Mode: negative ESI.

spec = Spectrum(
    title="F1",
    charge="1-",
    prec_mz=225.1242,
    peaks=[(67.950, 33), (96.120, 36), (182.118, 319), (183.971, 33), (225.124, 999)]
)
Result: Tentative composition C11H17N2O3-. Confidence 0.54. RT 97 s. Collision energy 32.5.
Candidates for C11H18N2O3 [M-H]-, with the chance of each: 32% pentobarbital, CCCC(C)C1(CC)C(=O)NC(=O)NC1=O; 68% not listed
Annotated peaks: 225.124 = C11H17N2O3- precursor; 182.118 = C10H16NO2- (HNCO lost)

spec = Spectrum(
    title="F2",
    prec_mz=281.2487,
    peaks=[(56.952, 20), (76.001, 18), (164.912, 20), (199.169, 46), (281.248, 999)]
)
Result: C18H33O2-; most likely C18H34O2 as [M-H]-. No structure assigned. RT 97 s. Collision energy 32.5.

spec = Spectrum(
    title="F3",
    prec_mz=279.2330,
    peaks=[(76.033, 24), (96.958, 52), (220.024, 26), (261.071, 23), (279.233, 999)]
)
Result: Tentative composition C18H31O2-. RT 98 s. Collision energy 32.5.

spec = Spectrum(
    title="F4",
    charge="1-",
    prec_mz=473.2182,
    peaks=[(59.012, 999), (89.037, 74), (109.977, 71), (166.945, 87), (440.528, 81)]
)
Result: Tentative composition C26H33O8-. Much of the strong signal is not assigned to this ion. RT 99 s. Collision energy 32.5.

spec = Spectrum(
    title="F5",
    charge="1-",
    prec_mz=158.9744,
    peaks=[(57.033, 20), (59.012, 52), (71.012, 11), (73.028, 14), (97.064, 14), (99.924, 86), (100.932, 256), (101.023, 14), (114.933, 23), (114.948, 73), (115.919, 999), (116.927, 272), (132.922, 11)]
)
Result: Reads as inorganic or metal-containing ion. Confidence 0.80. RT 102 s. Collision energy 32.5.

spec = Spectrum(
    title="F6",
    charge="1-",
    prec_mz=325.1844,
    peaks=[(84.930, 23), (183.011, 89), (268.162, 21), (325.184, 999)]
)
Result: Tentative composition C18H29O3S-. Confidence 0.51. RT 104 s. Collision energy 32.5.
Candidates for C18H30O3S [M-H]-, with the chance of each: 30% Dodecylbenzenesulfonic acid, CCCCCCCCCCCCc1ccc(S(=O)(=O)O)cc1; 70% not listed
Annotated peaks: 325.184 = C18H29O3S- precursor; 183.011 = C8H7O3S- (C10H22 lost)

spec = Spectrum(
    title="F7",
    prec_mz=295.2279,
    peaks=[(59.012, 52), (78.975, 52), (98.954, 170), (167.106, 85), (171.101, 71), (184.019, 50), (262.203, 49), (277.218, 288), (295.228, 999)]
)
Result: Composition C18H31O3-; not identified further. A better scan would help confirm this. RT 110 s. Collision energy 32.5.

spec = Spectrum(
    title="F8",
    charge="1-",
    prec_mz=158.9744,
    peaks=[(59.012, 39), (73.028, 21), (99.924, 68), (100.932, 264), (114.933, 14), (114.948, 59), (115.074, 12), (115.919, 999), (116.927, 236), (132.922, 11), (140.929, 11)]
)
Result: Reads as inorganic or metal-containing ion. Confidence 0.80. RT 110 s. Collision energy 32.5.

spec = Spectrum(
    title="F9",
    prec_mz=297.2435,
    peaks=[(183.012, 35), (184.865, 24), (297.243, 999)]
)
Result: Composition C18H33O3-; not identified further. A better scan would help confirm this. RT 110 s. Collision energy 32.5.

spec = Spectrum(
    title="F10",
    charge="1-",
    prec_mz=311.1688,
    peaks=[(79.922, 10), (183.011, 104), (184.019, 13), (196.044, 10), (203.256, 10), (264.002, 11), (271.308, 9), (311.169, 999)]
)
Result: Tentative composition C17H27O3S-. Confidence 0.59. RT 111 s. Collision energy 32.5.
Candidates for C17H28O3S [M-H]-, with the chance of each: 14% 4-undecan-3-ylbenzenesulfonic acid, CCCCCCCCC(CC)c1ccc(S(=O)(=O)O)cc1; 6% 4-undecylbenzenesulfonic acid, CCCCCCCCCCCc1ccc(S(=O)(=O)O)cc1; 6% C11-LAS, CCCCCCC(CCCC)c1ccc(S(=O)(=O)O)cc1; 4% 4-undecan-2-ylbenzenesulfonic acid, CCCCCCCCCC(C)c1ccc(S(=O)(=O)O)cc1; 70% not listed
Annotated peaks: 311.169 = C17H27O3S- precursor; 184.019 = C8H8O3S-•; 183.011 = C8H7O3S- (C9H20 lost)

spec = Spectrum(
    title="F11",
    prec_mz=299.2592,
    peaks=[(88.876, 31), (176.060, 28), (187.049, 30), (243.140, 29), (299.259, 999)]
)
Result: Tentative composition C18H35O3-. RT 111 s. Collision energy 32.5.

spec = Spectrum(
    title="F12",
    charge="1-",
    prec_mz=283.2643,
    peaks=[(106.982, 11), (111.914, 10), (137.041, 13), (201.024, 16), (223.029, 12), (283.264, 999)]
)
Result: Tentative composition C18H35O2-. RT 112 s. Collision energy 32.5.

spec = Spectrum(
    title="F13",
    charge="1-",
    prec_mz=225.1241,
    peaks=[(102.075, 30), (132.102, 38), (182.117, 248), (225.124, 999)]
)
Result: C11H17N2O3-; most likely C11H18N2O3 as [M-H]-. No structure assigned. A better scan would help confirm this. Confidence 0.92. RT 114 s. Collision energy 32.5.
Candidates for C11H18N2O3 [M-H]-, with the chance of each: 24% pentobarbital, CCCC(C)C1(CC)C(=O)NC(=O)NC1=O; 20% Amobarbital, CCC1(CCC(C)C)C(=O)N=C(O)NC1=O; 4% 5-ethyl-5-pentan-3-yl-1,3-diazinane-2,4,6-trione, CCC(CC)C1(CC)C(=O)NC(=O)NC1=O; 3% 5-ethyl-5-(2-methylbutyl)-1,3-diazinane-2,4,6-trione, CCC(C)CC1(CC)C(=O)NC(=O)NC1=O; 49% not listed
Annotated peaks: 225.124 = C11H17N2O3- precursor; 182.117 = C10H16NO2- (HNCO lost)

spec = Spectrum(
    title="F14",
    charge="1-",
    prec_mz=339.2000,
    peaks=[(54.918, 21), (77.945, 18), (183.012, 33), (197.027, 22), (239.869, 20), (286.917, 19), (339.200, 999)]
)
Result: Tentative composition C19H31O3S-. A better scan would help confirm this. RT 115 s. Collision energy 32.5.

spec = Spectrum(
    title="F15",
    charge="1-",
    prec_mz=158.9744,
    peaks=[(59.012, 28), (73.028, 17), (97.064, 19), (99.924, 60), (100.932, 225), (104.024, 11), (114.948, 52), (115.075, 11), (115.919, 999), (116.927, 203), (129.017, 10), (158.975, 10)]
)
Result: Reads as inorganic or metal-containing ion. Confidence 0.80. RT 118 s. Collision energy 32.5.

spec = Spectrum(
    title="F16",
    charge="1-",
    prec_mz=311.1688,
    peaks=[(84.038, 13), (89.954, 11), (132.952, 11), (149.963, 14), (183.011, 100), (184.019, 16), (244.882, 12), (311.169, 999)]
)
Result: Tentative composition C17H27O3S-. Confidence 0.59. RT 119 s. Collision energy 32.5.
Candidates for C17H28O3S [M-H]-, with the chance of each: 12% C11-LAS, CCCCCCC(CCCC)c1ccc(S(=O)(=O)O)cc1; 6% 4-undecan-3-ylbenzenesulfonic acid, CCCCCCCCC(CC)c1ccc(S(=O)(=O)O)cc1; 5% 4-undecylbenzenesulfonic acid, CCCCCCCCCCCc1ccc(S(=O)(=O)O)cc1; 4% 4-undecan-2-ylbenzenesulfonic acid, CCCCCCCCCC(C)c1ccc(S(=O)(=O)O)cc1; 73% not listed
Annotated peaks: 311.169 = C17H27O3S- precursor; 184.019 = C8H8O3S-•; 183.011 = C8H7O3S- (C9H20 lost)

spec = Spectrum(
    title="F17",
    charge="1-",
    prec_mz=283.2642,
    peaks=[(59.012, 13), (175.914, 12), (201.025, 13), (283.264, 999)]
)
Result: C18H35O2-; most likely C18H36O2 as [M-H]-. No structure assigned. RT 121 s. Collision energy 32.5.

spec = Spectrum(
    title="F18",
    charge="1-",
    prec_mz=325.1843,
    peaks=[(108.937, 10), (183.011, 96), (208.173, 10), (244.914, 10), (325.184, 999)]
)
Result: C18H29O3S-; most likely C18H30O3S as [M-H]-. No structure assigned. Class: Benzene and substituted derivatives. Confidence 0.78. RT 121 s. Collision energy 32.5.
Candidates for C18H30O3S [M-H]-, with the chance of each: 30% Dodecylbenzenesulfonic acid, CCCCCCCCCCCCc1ccc(S(=O)(=O)O)cc1; 6% 4-dodecan-3-ylbenzenesulfonic acid, CCCCCCCCCC(CC)c1ccc(S(=O)(=O)O)cc1; 64% not listed
Annotated peaks: 325.184 = C18H29O3S- precursor; 183.011 = C8H7O3S- (C10H22 lost)

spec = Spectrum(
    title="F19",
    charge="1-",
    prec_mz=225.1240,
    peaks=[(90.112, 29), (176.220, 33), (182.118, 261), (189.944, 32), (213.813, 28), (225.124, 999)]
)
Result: C11H17N2O3-; most likely C11H18N2O3 as [M-H]-. No structure assigned. Class: Diazines. A better scan would help confirm this. Confidence 0.92. RT 123 s. Collision energy 32.5.
Candidates for C11H18N2O3 [M-H]-, with the chance of each: 24% pentobarbital, CCCC(C)C1(CC)C(=O)NC(=O)NC1=O; 20% Amobarbital, CCC1(CCC(C)C)C(=O)N=C(O)NC1=O; 4% 5-ethyl-5-pentan-3-yl-1,3-diazinane-2,4,6-trione, CCC(CC)C1(CC)C(=O)NC(=O)NC1=O; 3% 5-ethyl-5-(2-methylbutyl)-1,3-diazinane-2,4,6-trione, CCC(C)CC1(CC)C(=O)NC(=O)NC1=O; 49% not listed
Annotated peaks: 225.124 = C11H17N2O3- precursor; 182.118 = C10H16NO2- (HNCO lost)

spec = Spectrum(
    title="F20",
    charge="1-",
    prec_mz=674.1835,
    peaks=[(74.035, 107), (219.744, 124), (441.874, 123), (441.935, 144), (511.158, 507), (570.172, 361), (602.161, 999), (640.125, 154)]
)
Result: Candidate ion formulas, none certain: C30H32N3O15- 0.48. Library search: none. RT 125 s. Collision energy 32.5.

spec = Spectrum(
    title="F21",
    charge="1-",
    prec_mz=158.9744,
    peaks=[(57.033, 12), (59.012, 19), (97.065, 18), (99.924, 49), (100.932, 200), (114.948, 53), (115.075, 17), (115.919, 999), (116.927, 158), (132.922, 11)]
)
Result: Reads as inorganic or metal-containing ion. Confidence 0.80. RT 127 s. Collision energy 32.5.

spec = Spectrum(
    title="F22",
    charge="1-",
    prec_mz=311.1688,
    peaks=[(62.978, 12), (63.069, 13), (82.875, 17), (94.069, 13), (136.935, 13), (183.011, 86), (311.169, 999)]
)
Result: C17H27O3S-; most likely C17H28O3S as [M-H]-. No structure assigned. A better scan would help confirm this. Confidence 0.93. RT 127 s. Collision energy 32.5.
Candidates for C17H28O3S [M-H]-, with the chance of each: 12% 4-undecan-3-ylbenzenesulfonic acid, CCCCCCCCC(CC)c1ccc(S(=O)(=O)O)cc1; 10% 4-undecan-6-ylbenzenesulfonic acid, CCCCCC(CCCCC)c1ccc(S(=O)(=O)O)cc1; 6% C11-LAS, CCCCCCC(CCCC)c1ccc(S(=O)(=O)O)cc1; 6% 4-undecan-2-ylbenzenesulfonic acid, CCCCCCCCCC(C)c1ccc(S(=O)(=O)O)cc1; 66% not listed
Annotated peaks: 311.169 = C17H27O3S- precursor; 183.011 = C8H7O3S- (C9H20 lost)

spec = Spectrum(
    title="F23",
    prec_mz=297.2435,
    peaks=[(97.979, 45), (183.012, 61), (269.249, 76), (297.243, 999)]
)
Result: Composition C18H33O3-; not identified further. RT 128 s. Collision energy 32.5.

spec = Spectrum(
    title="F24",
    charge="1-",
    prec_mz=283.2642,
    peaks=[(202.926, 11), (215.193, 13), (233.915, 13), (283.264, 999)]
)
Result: Tentative composition C18H35O2-. RT 129 s. Collision energy 32.5.

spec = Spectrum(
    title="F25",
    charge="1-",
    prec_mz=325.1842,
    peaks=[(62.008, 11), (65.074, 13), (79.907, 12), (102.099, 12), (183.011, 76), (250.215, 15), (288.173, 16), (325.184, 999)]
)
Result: Composition C18H29O3S-; not identified further. A better scan would help confirm this. RT 129 s. Collision energy 32.5.

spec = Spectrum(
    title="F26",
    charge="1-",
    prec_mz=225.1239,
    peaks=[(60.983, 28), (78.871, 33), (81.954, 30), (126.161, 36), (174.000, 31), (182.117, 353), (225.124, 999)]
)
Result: C11H17N2O3-; most likely C11H18N2O3 as [M-H]-. No structure assigned. Class: Diazines. A better scan would help confirm this. Confidence 0.91. RT 131 s. Collision energy 32.5.
Candidates for C11H18N2O3 [M-H]-, with the chance of each: 24% pentobarbital, CCCC(C)C1(CC)C(=O)NC(=O)NC1=O; 18% Amobarbital, CCC1(CCC(C)C)C(=O)N=C(O)NC1=O; 5% 5-ethyl-5-pentan-3-yl-1,3-diazinane-2,4,6-trione, CCC(CC)C1(CC)C(=O)NC(=O)NC1=O; 5% 5-ethyl-5-pentyl-1,3-diazinane-2,4,6-trione, CCCCCC1(CC)C(=O)NC(=O)NC1=O; 3% 5-butyl-5-propyl-1,3-diazinane-2,4,6-trione, CCCCC1(CCC)C(=O)NC(=O)NC1=O; 45% not listed
Annotated peaks: 225.124 = C11H17N2O3- precursor; 182.117 = C10H16NO2- (HNCO lost)

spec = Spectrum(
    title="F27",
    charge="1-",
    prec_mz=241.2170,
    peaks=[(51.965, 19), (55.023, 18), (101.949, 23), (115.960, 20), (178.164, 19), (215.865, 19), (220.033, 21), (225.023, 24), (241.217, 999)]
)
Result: Composition C15H29O2-; not identified further. May be an in-source fragment. RT 132 s. Collision energy 32.5.

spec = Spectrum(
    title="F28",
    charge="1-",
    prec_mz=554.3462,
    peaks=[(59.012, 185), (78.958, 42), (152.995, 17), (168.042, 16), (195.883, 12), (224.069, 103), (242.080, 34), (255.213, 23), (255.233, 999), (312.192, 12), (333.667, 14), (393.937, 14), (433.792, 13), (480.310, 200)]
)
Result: Probably LPC 16:0, C24H50NO7P, as [M+CH3COO]-. Confidence 0.75. RT 133 s. Collision energy 32.5.
Annotated peaks: 480.310 = C23H47NO7P- (C3H6O2 lost); 255.233 = C16H31O2-; 224.069 = C7H15NO5P-

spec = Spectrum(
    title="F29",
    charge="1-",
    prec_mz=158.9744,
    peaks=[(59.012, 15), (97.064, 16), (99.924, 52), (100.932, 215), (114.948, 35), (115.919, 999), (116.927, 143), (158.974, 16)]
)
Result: Reads as inorganic or metal-containing ion. Confidence 0.80. RT 135 s. Collision energy 32.5.

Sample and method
Sample origin: Homo sapiens
Instrument: Thermo Q Exactive Orbitrap
Sample metadata: extract: methanol; material: whole blood; clinical group: healthy control; method: reversed-phase C18, negative mode; chromatography: Reversed phase; Phenomenex Kinetex C18 (30 x 2.1mm,1.7um); disease state: Healthy control
Project: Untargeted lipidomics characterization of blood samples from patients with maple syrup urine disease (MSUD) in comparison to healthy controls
